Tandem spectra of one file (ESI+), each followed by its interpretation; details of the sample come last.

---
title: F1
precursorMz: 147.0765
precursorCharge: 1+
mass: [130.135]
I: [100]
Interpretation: Ion formula C5H11N2O3+; adduct and structure open. A better scan would help confirm this. Some main peaks are unassigned, so the spectrum may be mixed. tR 5.8 min. CE 35.

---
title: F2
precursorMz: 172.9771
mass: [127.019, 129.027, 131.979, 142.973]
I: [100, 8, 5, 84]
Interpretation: Likely inorganic or metal-containing ion. A better scan would help confirm this. (p = 0.78). tR 7.1 min. CE 35.

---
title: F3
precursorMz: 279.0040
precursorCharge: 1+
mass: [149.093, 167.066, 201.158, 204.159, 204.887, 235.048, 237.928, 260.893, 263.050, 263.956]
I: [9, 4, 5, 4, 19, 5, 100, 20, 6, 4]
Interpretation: Likely inorganic or metal-containing ion. A better scan would help confirm this. (p = 0.78). tR 7.7 min. CE 35.

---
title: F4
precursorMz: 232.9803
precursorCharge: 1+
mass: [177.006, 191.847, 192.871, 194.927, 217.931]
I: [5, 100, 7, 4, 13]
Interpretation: Likely inorganic or metal-containing ion. (p = 0.65). tR 8.3 min. CE 35.

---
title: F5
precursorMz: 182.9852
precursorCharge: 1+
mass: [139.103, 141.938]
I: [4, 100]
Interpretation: Likely inorganic or metal-containing ion. A better scan would help confirm this. (p = 0.78). tR 9.3 min. CE 35.

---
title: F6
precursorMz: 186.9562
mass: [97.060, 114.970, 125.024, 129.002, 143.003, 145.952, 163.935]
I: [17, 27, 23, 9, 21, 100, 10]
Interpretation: Likely inorganic or metal-containing ion. A better scan would help confirm this. (p = 0.78). tR 9.5 min. CE 35.

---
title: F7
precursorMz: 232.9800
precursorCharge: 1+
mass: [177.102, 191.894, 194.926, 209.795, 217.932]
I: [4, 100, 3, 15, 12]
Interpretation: Likely inorganic or metal-containing ion. (p = 0.80). tR 10.3 min. CE 35.

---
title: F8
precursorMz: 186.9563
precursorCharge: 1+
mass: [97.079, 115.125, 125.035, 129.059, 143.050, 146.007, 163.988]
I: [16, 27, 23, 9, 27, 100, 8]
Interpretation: Likely inorganic or metal-containing ion. A better scan would help confirm this. (p = 0.78). tR 10.7 min. CE 35.

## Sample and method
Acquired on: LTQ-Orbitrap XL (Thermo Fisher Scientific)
Run details: blank or medium control
Dataset: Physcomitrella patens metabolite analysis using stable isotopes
